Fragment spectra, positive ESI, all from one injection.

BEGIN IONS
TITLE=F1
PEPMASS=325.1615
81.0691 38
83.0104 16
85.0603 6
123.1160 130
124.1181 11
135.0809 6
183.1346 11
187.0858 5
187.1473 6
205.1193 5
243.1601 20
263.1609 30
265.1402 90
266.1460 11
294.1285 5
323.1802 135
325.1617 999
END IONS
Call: Likely formula C15H26O6 ([M+Na]+, ion C15H26NaO6+). (p = 0.99). It comes off at 5.0 min.
Candidates for C15H26O6 [M+Na]+, with the chance of each: 2,2-bis(acetyloxymethyl)heptyl acetate, CCCCCC(COC(C)=O)(COC(C)=O)COC(C)=O, p=0.08; (3,6-diacetyloxy-2,4-dimethylheptyl) acetate, CC(=O)OCC(C)C(OC(C)=O)C(C)CC(C)OC(C)=O, p=0.08; not listed, p=0.84
Peak formulas, by exact mass: 81.0691: C6H9+; 83.0104: C2H4NaO2+; 123.1160: C9H15+; 183.1346: C9H20NaO2+ (C6H6O4 lost); 187.1473: C14H19+ (CH7NaO6 lost); 263.1609: C14H24NaO3+ (CH2O3 lost); 265.1402: C13H22NaO4+ (C2H4O2 lost); 325.1617: precursor

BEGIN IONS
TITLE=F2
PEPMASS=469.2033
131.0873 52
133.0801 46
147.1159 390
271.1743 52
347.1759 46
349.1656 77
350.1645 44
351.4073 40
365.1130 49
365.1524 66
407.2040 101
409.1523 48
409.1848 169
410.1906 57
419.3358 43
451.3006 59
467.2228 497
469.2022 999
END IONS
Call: Tentative composition C21H34NaO10+. A better scan would help confirm this. It comes off at 4.8 min.

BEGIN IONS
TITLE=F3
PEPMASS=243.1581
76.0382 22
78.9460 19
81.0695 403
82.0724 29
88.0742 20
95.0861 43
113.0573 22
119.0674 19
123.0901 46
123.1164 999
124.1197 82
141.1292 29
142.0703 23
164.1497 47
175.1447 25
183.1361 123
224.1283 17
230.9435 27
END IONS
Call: Likely formula C13H22O4 ([M+H]+, ion C13H23O4+). A better scan would help confirm this. (p = 0.88). It comes off at 5.0 min.
Peak formulas, by exact mass: 81.0695: C6H9+ (C7H14O4 lost); 123.1164: C9H15+ (C4H8O4 lost); 183.1361: C11H19O2+ (C2H4O2 lost)

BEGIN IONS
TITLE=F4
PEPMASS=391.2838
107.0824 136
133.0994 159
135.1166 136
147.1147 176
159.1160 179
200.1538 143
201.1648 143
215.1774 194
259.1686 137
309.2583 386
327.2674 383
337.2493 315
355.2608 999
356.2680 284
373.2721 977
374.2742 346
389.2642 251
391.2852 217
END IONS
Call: Tentatively 12-Ketolithocholic acid, CC(CCC(=O)O)C1CCC2C3CCC4CC(O)CCC4(C)C3CC(=O)C12C (C24H38O4, [M+H]+). Class: Steroids and steroid derivatives. (p = 0.57). It comes off at 4.8 min.
Candidates for C24H38O4 [M+H]+, with the chance of each: 12-Ketolithocholic acid, CC(CCC(=O)O)C1CCC2C3CCC4CC(O)CCC4(C)C3CC(=O)C12C, p=0.57; CC(CCC(=O)O)C1CCC2C3CCC4CCCCC4(C)C3C(=O)C(O)C12C, p=0.07; 3beta-Hydroxy-11-oxo-5beta-cholan-24-oic Acid, CC(CCC(=O)O)C1CCC2C3CCC4CC(O)CCC4(C)C3C(=O)CC12C, p=0.04; 3a,7k-chenodeoxy-cholic-acid, CC(CCC(=O)O)C1CCC2C3C(=O)CC4CC(O)CCC4(C)C3CCC12C, p=0.04; 7beta-Hydroxy-12-oxo-5beta-cholan-24-oic Acid, CC(CCC(=O)O)C1CCC2C3C(O)CC4CCCCC4(C)C3CC(=O)C12C, p=0.04; not listed, p=0.24
Peak formulas, by exact mass: 133.0994: C10H13+; 135.1166: C10H15+; 159.1160: C12H15+; 200.1538: C15H20+•; 215.1774: C16H23+ (C8H16O4 lost); 259.1686: C17H23O2+ (C7H16O2 lost); 327.2674: C23H35O+ (CH2O2 + H2O lost); 337.2493: C24H33O+ (3 H2O lost); 355.2608: C24H35O2+ (2 H2O lost); 356.2680: C24H36O2+•; 373.2721: C24H37O3+ (H2O lost); 391.2852: precursor

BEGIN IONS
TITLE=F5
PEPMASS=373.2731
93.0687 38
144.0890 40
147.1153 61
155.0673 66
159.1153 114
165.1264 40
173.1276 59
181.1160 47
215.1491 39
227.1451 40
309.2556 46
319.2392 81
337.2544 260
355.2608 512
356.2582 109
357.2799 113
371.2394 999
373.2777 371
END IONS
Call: Likely formula C24H36O3 ([M+H]+, ion C24H37O3+). It comes off at 5.0 min.

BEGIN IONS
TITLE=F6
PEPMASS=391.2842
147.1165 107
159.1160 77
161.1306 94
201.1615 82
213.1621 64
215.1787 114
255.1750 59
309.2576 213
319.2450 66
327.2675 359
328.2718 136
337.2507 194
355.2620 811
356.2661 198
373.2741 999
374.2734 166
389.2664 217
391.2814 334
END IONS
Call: Tentatively 12-Ketolithocholic acid, CC(CCC(=O)O)C1CCC2C3CCC4CC(O)CCC4(C)C3CC(=O)C12C (C24H38O4, [M+H]+). It comes off at 4.8 min.

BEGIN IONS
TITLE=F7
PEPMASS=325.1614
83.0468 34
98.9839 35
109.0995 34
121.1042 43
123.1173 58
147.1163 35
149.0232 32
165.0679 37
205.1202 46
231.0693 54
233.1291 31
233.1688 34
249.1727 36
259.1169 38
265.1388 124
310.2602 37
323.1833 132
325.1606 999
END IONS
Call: Tentative composition C15H26NaO6+. A better scan would help confirm this. It comes off at 4.9 min.

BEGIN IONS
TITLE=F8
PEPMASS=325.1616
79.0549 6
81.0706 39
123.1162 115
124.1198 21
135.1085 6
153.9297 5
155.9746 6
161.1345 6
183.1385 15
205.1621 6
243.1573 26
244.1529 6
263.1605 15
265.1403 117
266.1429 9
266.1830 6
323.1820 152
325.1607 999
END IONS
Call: Tentative composition C15H26NaO6+. A better scan would help confirm this. (p = 0.85). It comes off at 5.0 min.
Peak formulas, by exact mass: 123.1162: C9H15+; 243.1573: C13H23O4+ (C2H3NaO2 lost); 263.1605: C14H24NaO3+ (CH2O3 lost); 265.1403: C13H22NaO4+ (C2H4O2 lost); 325.1607: precursor

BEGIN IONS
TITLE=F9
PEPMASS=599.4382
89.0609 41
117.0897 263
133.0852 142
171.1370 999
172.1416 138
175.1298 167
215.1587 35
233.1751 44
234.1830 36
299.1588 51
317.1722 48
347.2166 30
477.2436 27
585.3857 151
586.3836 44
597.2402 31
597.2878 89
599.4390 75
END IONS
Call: [M+H]+ of C30H62O11; a weak lead is PPG (10), CC(O)COC(C)COC(C)COC(C)COC(C)COC(C)COC(C)COC(C)COC(C)COC(C)CO or something close to it. A better scan would help confirm this. (p = 0.69). It comes off at 5.0 min.
Candidates for C30H62O11 [M+H]+, with the chance of each: PPG (10), CC(O)COC(C)COC(C)COC(C)COC(C)COC(C)COC(C)COC(C)COC(C)COC(C)CO, p=0.46; CC(O)COC(C)COC(C)COC(C)COC(C)COCC(C)OCC(C)OCC(C)OCC(C)OCC(C)O, p=0.16; not listed, p=0.38
Peak formulas, by exact mass: 117.0897: C6H13O2+; 133.0852: C6H13O3+; 171.1370: C10H19O2+; 317.1722: C19H25O4+; 599.4390: precursor

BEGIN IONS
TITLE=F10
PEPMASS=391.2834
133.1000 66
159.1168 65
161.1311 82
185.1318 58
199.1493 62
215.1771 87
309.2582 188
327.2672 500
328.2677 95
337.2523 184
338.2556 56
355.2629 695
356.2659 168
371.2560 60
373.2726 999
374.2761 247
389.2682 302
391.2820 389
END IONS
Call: Tentatively 12-Ketolithocholic acid, CC(CCC(=O)O)C1CCC2C3CCC4CC(O)CCC4(C)C3CC(=O)C12C (C24H38O4, [M+H]+). (p = 0.58). It comes off at 4.8 min.
Candidates for C24H38O4 [M+H]+, with the chance of each: 12-Ketolithocholic acid, CC(CCC(=O)O)C1CCC2C3CCC4CC(O)CCC4(C)C3CC(=O)C12C, p=0.58; CC(CCC(=O)O)C1CCC2C3CCC4CCCCC4(C)C3C(=O)C(O)C12C, p=0.07; 3beta-Hydroxy-11-oxo-5beta-cholan-24-oic Acid, CC(CCC(=O)O)C1CCC2C3CCC4CC(O)CCC4(C)C3C(=O)CC12C, p=0.04; 3a,7k-chenodeoxy-cholic-acid, CC(CCC(=O)O)C1CCC2C3C(=O)CC4CC(O)CCC4(C)C3CCC12C, p=0.04; 7beta-Hydroxy-12-oxo-5beta-cholan-24-oic Acid, CC(CCC(=O)O)C1CCC2C3C(O)CC4CCCCC4(C)C3CC(=O)C12C, p=0.04; not listed, p=0.23
Peak formulas, by exact mass: 133.1000: C10H13+; 159.1168: C12H15+; 161.1311: C12H17+; 185.1318: C14H17+; 215.1771: C16H23+ (C8H16O4 lost); 327.2672: C23H35O+ (CH2O2 + H2O lost); 337.2523: C24H33O+ (3 H2O lost); 355.2629: C24H35O2+ (2 H2O lost); 373.2726: C24H37O3+ (H2O lost); 391.2820: precursor

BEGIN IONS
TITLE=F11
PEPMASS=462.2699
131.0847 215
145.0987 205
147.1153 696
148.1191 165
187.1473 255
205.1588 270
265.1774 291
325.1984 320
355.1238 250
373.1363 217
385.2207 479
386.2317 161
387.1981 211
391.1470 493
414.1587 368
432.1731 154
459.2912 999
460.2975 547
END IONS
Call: Likely formula C22H36O9 ([M+NH4]+, ion C22H40NO9+). Much of the strong signal is not assigned to this ion. It comes off at 4.9 min.

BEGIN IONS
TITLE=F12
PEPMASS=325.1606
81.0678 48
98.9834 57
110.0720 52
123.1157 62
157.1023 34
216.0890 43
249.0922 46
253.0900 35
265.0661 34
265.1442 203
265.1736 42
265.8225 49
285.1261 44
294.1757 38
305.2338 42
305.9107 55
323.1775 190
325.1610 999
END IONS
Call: Tentative composition C15H26NaO6+. A better scan would help confirm this. It comes off at 4.9 min.

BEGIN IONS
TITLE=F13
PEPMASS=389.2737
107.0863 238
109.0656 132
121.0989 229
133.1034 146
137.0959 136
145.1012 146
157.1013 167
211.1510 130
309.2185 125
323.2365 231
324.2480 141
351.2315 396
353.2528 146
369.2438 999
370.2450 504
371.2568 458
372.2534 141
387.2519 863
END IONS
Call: Fragments with one fitting formula: 145.1012 C11H13+, 137.0959 C9H13O+. It comes off at 4.8 min.

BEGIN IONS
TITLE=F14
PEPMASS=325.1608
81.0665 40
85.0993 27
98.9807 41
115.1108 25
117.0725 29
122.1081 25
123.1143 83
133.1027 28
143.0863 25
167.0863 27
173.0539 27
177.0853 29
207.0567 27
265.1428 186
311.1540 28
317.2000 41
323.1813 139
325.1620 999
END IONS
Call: Tentative composition C15H26NaO6+. A better scan would help confirm this. It comes off at 4.9 min.

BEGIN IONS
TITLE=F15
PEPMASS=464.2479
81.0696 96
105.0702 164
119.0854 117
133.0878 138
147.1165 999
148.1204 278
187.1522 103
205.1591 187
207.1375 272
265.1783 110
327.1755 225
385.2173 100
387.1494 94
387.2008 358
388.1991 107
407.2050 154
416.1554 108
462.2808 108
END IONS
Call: Tentative composition C21H38NO10+. (p = 0.66). It comes off at 4.8 min.
Peak formulas, by exact mass: 81.0696: C6H9+; 105.0702: C8H9+; 119.0854: C9H11+; 147.1165: C11H15+; 207.1375: C13H19O2+; 265.1783: C16H25O3+ (C5H13NO7 lost); 385.2173: C20H33O7+ (CH5NO3 lost); 387.2008: C19H31O8+ (C2H7NO2 lost)

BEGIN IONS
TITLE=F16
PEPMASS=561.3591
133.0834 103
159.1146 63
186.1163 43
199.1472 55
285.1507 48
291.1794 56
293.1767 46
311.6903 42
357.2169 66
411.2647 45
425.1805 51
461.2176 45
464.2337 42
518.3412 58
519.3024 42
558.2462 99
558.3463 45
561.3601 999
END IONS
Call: Tentative composition C27H54NaO10+. Another ion of the same compound would help confirm this. It comes off at 4.8 min.

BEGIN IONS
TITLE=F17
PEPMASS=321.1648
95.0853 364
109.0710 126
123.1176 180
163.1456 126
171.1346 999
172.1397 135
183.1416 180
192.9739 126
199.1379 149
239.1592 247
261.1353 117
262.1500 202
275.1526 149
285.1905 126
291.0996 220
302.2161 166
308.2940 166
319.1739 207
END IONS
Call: Fragments with one fitting formula: 95.0853 C7H11+. It comes off at 4.8 min.

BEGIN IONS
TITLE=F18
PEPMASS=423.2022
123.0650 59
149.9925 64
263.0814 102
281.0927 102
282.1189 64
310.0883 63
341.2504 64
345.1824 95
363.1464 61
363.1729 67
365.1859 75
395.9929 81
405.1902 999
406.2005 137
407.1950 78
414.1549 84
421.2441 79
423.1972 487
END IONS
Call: Mass differences fit H2O to 405.1902. Tentative formulas, best first: C23H27N4O4+ (52% of fragment height). It comes off at 4.8 min.

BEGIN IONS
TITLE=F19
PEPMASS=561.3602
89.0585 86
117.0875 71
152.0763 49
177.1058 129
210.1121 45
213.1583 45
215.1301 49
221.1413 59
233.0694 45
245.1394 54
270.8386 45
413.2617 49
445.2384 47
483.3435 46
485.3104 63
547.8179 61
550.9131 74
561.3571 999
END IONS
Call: Tentative composition C27H54NaO10+. Another ion of the same compound would help confirm this. It comes off at 4.8 min.

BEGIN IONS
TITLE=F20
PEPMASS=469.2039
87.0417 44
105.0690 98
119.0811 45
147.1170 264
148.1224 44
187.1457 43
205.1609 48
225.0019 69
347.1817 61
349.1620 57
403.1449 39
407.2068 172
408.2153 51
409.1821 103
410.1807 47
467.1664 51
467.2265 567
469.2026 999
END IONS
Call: Tentative composition C21H34NaO10+. A better scan would help confirm this. It comes off at 4.9 min.

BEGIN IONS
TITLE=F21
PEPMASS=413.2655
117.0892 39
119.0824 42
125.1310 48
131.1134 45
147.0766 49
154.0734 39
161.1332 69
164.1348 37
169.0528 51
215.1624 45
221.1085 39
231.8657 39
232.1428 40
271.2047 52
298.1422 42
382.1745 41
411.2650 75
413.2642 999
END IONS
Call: Tentative composition C24H38NaO4+. It comes off at 4.8 min.

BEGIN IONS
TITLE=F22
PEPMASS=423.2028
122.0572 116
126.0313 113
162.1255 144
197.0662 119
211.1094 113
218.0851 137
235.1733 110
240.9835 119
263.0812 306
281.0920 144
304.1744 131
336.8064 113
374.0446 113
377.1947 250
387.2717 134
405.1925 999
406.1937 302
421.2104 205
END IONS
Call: Mass differences fit CH2O2 to 377.1947. It comes off at 4.8 min.

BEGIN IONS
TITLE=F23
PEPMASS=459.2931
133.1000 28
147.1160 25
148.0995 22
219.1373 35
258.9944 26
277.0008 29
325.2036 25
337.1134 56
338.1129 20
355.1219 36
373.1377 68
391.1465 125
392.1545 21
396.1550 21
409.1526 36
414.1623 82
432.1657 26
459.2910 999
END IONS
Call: Fragments with one fitting formula: 147.1160 C11H15+, 133.1000 C10H13+. It comes off at 4.9 min.

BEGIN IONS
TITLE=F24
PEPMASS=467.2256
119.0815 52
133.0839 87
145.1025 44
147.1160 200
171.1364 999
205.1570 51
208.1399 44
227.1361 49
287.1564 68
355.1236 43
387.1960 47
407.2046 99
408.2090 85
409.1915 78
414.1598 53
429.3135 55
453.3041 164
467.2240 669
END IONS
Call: Tentative composition C22H36NaO9+. A better scan would help confirm this. (p = 0.70). It comes off at 4.9 min.
Peak formulas, by exact mass: 147.1160: C11H15+; 171.1364: C10H19O2+; 205.1570: C14H21O+; 387.1960: C17H32NaO8+ (C5H4O lost); 407.2046: C22H31O7+ (H5NaO2 lost); 467.2240: precursor

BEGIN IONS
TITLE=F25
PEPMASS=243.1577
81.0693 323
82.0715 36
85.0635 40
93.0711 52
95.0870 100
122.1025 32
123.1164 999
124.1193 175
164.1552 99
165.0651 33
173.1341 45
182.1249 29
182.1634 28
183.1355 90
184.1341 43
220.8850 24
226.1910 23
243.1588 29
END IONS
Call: Likely formula C13H22O4 ([M+H]+, ion C13H23O4+). A better scan would help confirm this. (p = 0.86). It comes off at 5.0 min.
Peak formulas, by exact mass: 81.0693: C6H9+ (C7H14O4 lost); 85.0635: C5H9O+ (C8H14O3 lost); 123.1164: C9H15+ (C4H8O4 lost); 243.1588: precursor

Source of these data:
Source: Homo sapiens
Acquired on: maXis
Study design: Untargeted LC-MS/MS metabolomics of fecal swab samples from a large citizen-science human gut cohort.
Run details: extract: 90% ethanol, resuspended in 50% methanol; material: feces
Data set: AmericanGut3K dataset
